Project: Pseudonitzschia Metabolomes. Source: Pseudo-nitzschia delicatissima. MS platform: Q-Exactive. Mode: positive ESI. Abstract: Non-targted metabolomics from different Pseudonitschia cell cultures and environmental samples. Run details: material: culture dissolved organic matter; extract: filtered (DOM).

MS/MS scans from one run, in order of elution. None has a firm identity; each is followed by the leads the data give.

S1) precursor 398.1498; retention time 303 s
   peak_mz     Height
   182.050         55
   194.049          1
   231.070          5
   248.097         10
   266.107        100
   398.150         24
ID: [M+H]+ of C16H23N5O5S, probably 2-Methylthioribosyl-trans-zeatin, CSc1nc(NCC=C(C)CO)c2ncn(C3OC(CO)C(O)C3O)c2n1.
Candidates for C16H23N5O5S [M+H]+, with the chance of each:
  0.71 2-Methylthioribosyl-trans-zeatin, CSc1nc(NCC=C(C)CO)c2ncn(C3OC(CO)C(O)C3O)c2n1
  0.29 not listed
Peaks:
  182.050 C6H8N5S+
  231.070 C11H11N4S+ loss of C5H13NO5
  248.097 C11H14N5S+ loss of C5H10O5
  266.107 C11H16N5OS+ loss of C5H8O4
  398.150 precursor

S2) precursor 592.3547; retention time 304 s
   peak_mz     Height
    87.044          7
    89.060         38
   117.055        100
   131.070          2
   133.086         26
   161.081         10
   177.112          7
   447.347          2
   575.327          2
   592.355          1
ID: [M+NH4]+ of C25H50O14, probably COC(=O)COCCOCCOCCOCCOCCOCCOCCOCCOCCOCCOCCO. Likely class: Carboxylic acids and derivatives.
Candidates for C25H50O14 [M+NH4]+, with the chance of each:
  0.74 COC(=O)COCCOCCOCCOCCOCCOCCOCCOCCOCCOCCOCCO
  0.26 not listed
Peaks:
  87.044 C4H7O2+
  89.060 C4H9O2+
  117.055 C5H9O3+
  133.086 C6H13O3+
  161.081 C7H13O4+
  177.112 C8H17O4+
  592.355 precursor

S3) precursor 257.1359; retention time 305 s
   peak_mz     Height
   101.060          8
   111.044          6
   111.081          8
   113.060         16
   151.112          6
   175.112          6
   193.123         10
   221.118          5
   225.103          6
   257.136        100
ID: Low-mass fragments fit 101.060 C5H9O2+.

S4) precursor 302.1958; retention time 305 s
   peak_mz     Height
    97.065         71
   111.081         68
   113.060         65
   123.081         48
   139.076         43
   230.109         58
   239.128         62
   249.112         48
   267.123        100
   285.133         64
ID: Likely formula C15H24O5 ([M+NH4]+, ion C15H28NO5+).
Peaks:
  97.065 C6H9O+
  111.081 C7H11O+ loss of C8H17NO4
  113.060 C6H9O2+ loss of C9H19NO3
  123.081 C8H11O+ loss of C7H17NO4
  139.076 C8H11O2+ loss of C7H17NO3
  239.128 C13H19O4+ loss of C2H9NO

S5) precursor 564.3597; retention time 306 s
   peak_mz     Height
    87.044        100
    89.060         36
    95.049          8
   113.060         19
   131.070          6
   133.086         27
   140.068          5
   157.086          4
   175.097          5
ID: [M+NH4]+ of C24H50O13, probably dodecaethylene glycol, OCCOCCOCCOCCOCCOCCOCCOCCOCCOCCOCCOCCO. Likely class: Organooxygen compounds.
Candidates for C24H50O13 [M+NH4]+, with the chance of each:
  0.86 dodecaethylene glycol, OCCOCCOCCOCCOCCOCCOCCOCCOCCOCCOCCOCCO
  0.14 not listed
Peaks:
  87.044 C4H7O2+
  89.060 C4H9O2+
  95.049 C6H7O+
  113.060 C6H9O2+
  131.070 C6H11O3+
  133.086 C6H13O3+
  157.086 C8H13O3+
  175.097 C8H15O4+

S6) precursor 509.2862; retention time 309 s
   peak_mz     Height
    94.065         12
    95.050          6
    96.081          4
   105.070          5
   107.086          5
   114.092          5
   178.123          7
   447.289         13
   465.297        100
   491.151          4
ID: Ion formula probably C26H41N2O8+.
Peaks:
  94.065 C6H8N+
  95.050 C6H7O+
  96.081 C6H10N+
  105.070 C8H9+
  107.086 C8H11+
  114.092 C6H12NO+
  178.123 C11H16NO+
  465.297 C25H41N2O6+ loss of CO2

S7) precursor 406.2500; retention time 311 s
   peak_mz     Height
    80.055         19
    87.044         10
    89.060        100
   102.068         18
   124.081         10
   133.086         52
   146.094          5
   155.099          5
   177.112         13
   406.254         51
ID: Low-mass fragments fit 133.086 C6H13O3+, 89.060 C4H9O2+, 87.044 C4H7O2+. Possible markers: 133.086 (polyethylene glycol unit), 89.060 (polyethylene glycol unit).

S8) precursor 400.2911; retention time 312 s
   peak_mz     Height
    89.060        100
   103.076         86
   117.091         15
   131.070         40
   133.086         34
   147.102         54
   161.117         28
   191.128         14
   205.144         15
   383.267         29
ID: Likely formula C18H38O8 ([M+NH4]+, ion C18H42NO8+). Likely class: Organooxygen compounds.
Peaks:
  89.060 C4H9O2+
  103.076 C5H11O2+
  117.091 C6H13O2+
  131.070 C6H11O3+
  133.086 C6H13O3+
  147.102 C7H15O3+
  161.117 C8H17O3+
  191.128 C9H19O4+
  205.144 C10H21O4+ loss of C8H21NO4

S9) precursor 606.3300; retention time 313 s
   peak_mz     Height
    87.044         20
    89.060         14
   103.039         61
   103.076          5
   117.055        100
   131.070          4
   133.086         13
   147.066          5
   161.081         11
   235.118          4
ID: [M+NH4]+ of C25H48O15, probably COC(=O)COCCOCCOCCOCCOCCOCCOCCOCCOCCOCCOCC(=O)O. Likely class: Carboxylic acids and derivatives.
Candidates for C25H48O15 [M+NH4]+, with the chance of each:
  0.71 COC(=O)COCCOCCOCCOCCOCCOCCOCCOCCOCCOCCOCC(=O)O
  0.29 not listed
Peaks:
  87.044 C4H7O2+
  89.060 C4H9O2+
  103.039 C4H7O3+
  103.076 C5H11O2+
  117.055 C5H9O3+
  133.086 C6H13O3+
  147.066 C6H11O4+
  161.081 C7H13O4+

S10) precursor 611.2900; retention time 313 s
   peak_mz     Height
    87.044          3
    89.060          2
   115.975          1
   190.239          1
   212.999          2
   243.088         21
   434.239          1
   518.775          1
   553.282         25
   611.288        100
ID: Tentatively COC(=O)COCCOCCOCCOCCOCCOCCOCCOCCOCCOCCOCC(=O)O (C25H48O15, [M+Na]+). Likely class: Carboxylic acids and derivatives. Another ion of the same compound would help confirm this.
Peaks:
  87.044 C4H7O2+
  89.060 C4H9O2+
  243.088 C11H15O6+
  553.282 C23H46NaO13+ loss of C2H2O2
  611.288 precursor

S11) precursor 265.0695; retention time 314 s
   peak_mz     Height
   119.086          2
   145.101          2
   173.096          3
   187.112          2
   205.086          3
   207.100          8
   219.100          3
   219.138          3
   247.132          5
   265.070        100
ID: The ion is C12H10N4NaO2+. Another ion of the same compound would help confirm this.

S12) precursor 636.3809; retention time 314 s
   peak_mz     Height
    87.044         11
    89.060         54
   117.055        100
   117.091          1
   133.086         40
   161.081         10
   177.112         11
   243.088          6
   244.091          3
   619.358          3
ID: [M+NH4]+ of C27H54O15, probably COC(=O)COCCOCCOCCOCCOCCOCCOCCOCCOCCOCCOCCOCCO. Likely class: Carboxylic acids and derivatives.
Candidates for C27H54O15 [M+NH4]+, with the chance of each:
  0.73 COC(=O)COCCOCCOCCOCCOCCOCCOCCOCCOCCOCCOCCOCCO
  0.06 O=C(O)CCOCCOCCOCCOCCOCCOCCOCCOCCOCCOCCOCCOCCO
  0.21 not listed
Peaks:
  87.044 C4H7O2+
  89.060 C4H9O2+
  117.055 C5H9O3+
  133.086 C6H13O3+
  161.081 C7H13O4+
  177.112 C8H17O4+

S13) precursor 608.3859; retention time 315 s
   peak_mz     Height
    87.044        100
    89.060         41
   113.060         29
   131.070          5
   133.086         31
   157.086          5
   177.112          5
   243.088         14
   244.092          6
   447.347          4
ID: [M+NH4]+ of C26H54O14, probably HO-PEG13-OH, OCCOCCOCCOCCOCCOCCOCCOCCOCCOCCOCCOCCOCCO. Likely class: Organooxygen compounds.
Candidates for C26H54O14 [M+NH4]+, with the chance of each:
  0.78 HO-PEG13-OH, OCCOCCOCCOCCOCCOCCOCCOCCOCCOCCOCCOCCOCCO
  0.22 not listed
Peaks:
  87.044 C4H7O2+
  89.060 C4H9O2+
  113.060 C6H9O2+
  131.070 C6H11O3+
  133.086 C6H13O3+
  157.086 C8H13O3+
  177.112 C8H17O4+

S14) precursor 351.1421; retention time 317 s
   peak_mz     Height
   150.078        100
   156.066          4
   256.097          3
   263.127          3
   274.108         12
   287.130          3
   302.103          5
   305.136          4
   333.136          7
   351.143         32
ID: Ion formula probably C18H23O7+. A better scan would help confirm this. Some main peaks are unassigned, so the spectrum may be mixed.

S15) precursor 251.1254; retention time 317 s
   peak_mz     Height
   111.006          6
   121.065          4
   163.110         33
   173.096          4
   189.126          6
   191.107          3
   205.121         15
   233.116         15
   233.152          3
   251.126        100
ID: Likely formula C12H20O4 ([M+Na]+, ion C12H20NaO4+).
Peaks:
  111.006 C3H4NaO3+ loss of C9H16O
  121.065 C8H9O+ loss of C4H11NaO3
  163.110 C9H16NaO+ loss of C3H4O3
  173.096 C12H13O+ loss of H7NaO3
  189.126 C11H18NaO+ loss of CH2O3
  191.107 C12H15O2+ loss of H5NaO2
  205.121 C11H18NaO2+ loss of CH2O2
  233.116 C12H18NaO3+ loss of H2O
  251.126 precursor

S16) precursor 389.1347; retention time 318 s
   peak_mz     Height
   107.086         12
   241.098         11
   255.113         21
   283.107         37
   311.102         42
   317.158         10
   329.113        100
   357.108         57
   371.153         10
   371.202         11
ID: Ion formula probably C19H21N2O7+.
Peaks:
  107.086 C8H11+
  241.098 C14H13N2O2+ loss of C5H8O5
  255.113 C15H15N2O2+ loss of C4H6O5
  283.107 C16H15N2O3+ loss of C3H6O4
  311.102 C17H15N2O4+ loss of C2H6O3
  329.113 C17H17N2O5+ loss of C2H4O2
  357.108 C18H17N2O6+ loss of CH4O

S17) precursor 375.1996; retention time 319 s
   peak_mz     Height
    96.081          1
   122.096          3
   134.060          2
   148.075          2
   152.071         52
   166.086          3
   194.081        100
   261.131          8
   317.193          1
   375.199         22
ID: The ion is C16H32NaO8+. A better scan would help confirm this. Some main peaks are unassigned, so the spectrum may be mixed.

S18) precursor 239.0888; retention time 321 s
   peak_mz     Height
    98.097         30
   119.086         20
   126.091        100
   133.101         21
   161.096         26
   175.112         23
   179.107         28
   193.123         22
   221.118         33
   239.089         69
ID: The ion is C10H16NaO5+. Another ion of the same compound would help confirm this.

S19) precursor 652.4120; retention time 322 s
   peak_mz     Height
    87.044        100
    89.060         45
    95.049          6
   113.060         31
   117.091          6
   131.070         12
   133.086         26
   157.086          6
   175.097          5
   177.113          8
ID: Tentatively HO-PEG14-OH, OCCOCCOCCOCCOCCOCCOCCOCCOCCOCCOCCOCCOCCOCCO (C28H58O15, [M+NH4]+). Likely class: Organooxygen compounds.
Candidates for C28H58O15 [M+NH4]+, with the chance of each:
  0.69 HO-PEG14-OH, OCCOCCOCCOCCOCCOCCOCCOCCOCCOCCOCCOCCOCCOCCO
  0.31 not listed
Peaks:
  87.044 C4H7O2+
  89.060 C4H9O2+
  95.049 C6H7O+
  113.060 C6H9O2+
  117.091 C6H13O2+
  131.070 C6H11O3+
  133.086 C6H13O3+
  157.086 C8H13O3+
  175.097 C8H15O4+
  177.113 C8H17O4+

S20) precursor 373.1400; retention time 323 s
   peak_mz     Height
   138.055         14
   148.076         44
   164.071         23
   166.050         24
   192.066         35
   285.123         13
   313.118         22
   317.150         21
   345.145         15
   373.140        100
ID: Ion formula probably C19H21N2O6+.
Peaks:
  138.055 C7H8NO2+
  148.076 C9H10NO+
  164.071 C9H10NO2+
  166.050 C8H8NO3+
  192.066 C10H10NO3+ loss of C9H11NO3
  285.123 C16H17N2O3+ loss of C3H4O3
  313.118 C17H17N2O4+ loss of C2H4O2
  317.150 C17H21N2O4+ loss of C2O2
  345.145 C18H21N2O5+ loss of CO
  373.140 precursor

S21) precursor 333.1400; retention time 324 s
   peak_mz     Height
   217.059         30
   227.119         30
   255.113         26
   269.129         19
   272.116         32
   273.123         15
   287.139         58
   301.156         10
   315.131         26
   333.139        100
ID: Unknown.

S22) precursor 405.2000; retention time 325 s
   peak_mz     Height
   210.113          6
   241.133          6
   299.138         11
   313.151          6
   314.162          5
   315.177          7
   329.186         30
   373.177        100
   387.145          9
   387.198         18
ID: Likely formula C21H28N2O6 ([M+H]+, ion C21H29N2O6+).
Peaks:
  210.113 C11H16NO3+ loss of C10H13NO3
  241.133 C15H17N2O+ loss of C6H12O5
  299.138 C17H19N2O3+ loss of C4H10O3
  329.186 C19H25N2O3+ loss of C2H4O3
  373.177 C20H25N2O5+ loss of CH4O

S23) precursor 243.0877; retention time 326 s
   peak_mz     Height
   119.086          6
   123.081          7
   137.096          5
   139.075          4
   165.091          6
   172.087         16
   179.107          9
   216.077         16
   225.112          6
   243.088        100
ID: Likely lumichrome, Cc1cc2nc3[nH]c(=O)[nH]c(=O)c3nc2cc1C or a close isomer (C12H10N4O2, [M+H]+).

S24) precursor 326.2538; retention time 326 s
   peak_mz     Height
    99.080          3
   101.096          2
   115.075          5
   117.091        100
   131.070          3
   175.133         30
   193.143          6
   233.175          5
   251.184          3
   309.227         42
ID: Tentatively PPG (5), CC(O)COC(C)COC(C)COC(C)COC(C)CO or a related isomer (C15H32O6, [M+NH4]+). Likely class: Organooxygen compounds.
Candidates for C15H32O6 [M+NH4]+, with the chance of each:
  0.33 PPG (5), CC(O)COC(C)COC(C)COC(C)COC(C)CO
  0.22 OCCCOCCCOCCCOCCCOCCCO
  0.06 CC(O)COCC(C)OCC(C)OCC(C)OCC(C)O (in silico)
  0.04 CC(O)COC(C)COCC(C)OCC(C)OCC(C)O
  0.03 CC(O)COCC(C)OC(C)COCC(C)OC(C)CO
  0.32 not listed
Peaks:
  115.075 C6H11O2+
  117.091 C6H13O2+
  175.133 C9H19O3+ loss of C6H17NO3
  193.143 C9H21O4+ loss of C6H15NO2
  233.175 C12H25O4+ loss of C3H11NO2
  309.227 C15H33O6+ loss of NH3

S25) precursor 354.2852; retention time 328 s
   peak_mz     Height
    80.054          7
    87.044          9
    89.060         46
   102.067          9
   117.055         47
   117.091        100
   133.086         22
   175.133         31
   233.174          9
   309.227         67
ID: Ion formula probably C17H40NO6+.
Peaks:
  87.044 C4H7O2+
  89.060 C4H9O2+
  117.055 C5H9O3+
  117.091 C6H13O2+
  133.086 C6H13O3+
  175.133 C9H19O3+ loss of C8H21NO3
  309.227 C15H33O6+ loss of C2H7N

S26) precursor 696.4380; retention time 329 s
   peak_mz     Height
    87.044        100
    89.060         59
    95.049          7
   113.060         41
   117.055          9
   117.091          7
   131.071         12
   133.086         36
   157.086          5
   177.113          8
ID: Tentatively HO-PEG15-OH, OCCOCCOCCOCCOCCOCCOCCOCCOCCOCCOCCOCCOCCOCCOCCO (C30H62O16, [M+NH4]+).
Candidates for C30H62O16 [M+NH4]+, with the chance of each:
  0.54 HO-PEG15-OH, OCCOCCOCCOCCOCCOCCOCCOCCOCCOCCOCCOCCOCCOCCOCCO
  0.03 COC(COCCOCCOCCOCCOCCOCCOCCOCCOCCOCCOCCOCCOCCO)OC (in silico)
  0.43 not listed
Peaks:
  87.044 C4H7O2+
  89.060 C4H9O2+
  95.049 C6H7O+
  113.060 C6H9O2+
  117.055 C5H9O3+
  117.091 C6H13O2+
  131.071 C6H11O3+
  133.086 C6H13O3+
  157.086 C8H13O3+
  177.113 C8H17O4+

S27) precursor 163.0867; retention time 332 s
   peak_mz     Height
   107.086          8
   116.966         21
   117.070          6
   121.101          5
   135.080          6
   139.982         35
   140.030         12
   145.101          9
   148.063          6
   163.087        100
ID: Ion formula probably C9H11N2O+.

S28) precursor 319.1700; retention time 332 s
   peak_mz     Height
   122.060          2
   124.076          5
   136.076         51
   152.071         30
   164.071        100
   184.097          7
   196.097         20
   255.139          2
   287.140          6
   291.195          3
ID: No confident match or formula.

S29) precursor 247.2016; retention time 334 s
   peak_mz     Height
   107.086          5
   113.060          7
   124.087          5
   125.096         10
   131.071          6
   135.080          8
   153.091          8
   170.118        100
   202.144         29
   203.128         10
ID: Ion formula probably C12H27N2O3+.
Peaks:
  107.086 C8H11+ loss of C4H16N2O3
  113.060 C6H9O2+ loss of C6H18N2O
  125.096 C8H13O+ loss of C4H14N2O2
  131.071 C6H11O3+ loss of C6H16N2
  135.080 C9H11O+ loss of C3H16N2O2
  170.118 C9H16NO2+ loss of C3H11NO
  202.144 C10H20NO3+ loss of C2H7N

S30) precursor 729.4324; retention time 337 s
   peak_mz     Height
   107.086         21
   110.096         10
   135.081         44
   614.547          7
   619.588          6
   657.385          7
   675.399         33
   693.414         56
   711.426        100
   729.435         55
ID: Likely formula C40H60N2O10 ([M+H]+, ion C40H61N2O10+). A better scan would help confirm this.
Peaks:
  107.086 C8H11+
  110.096 C7H12N+
  135.081 C9H11O+
  693.414 C40H57N2O8+ loss of 2 H2O
  729.435 precursor
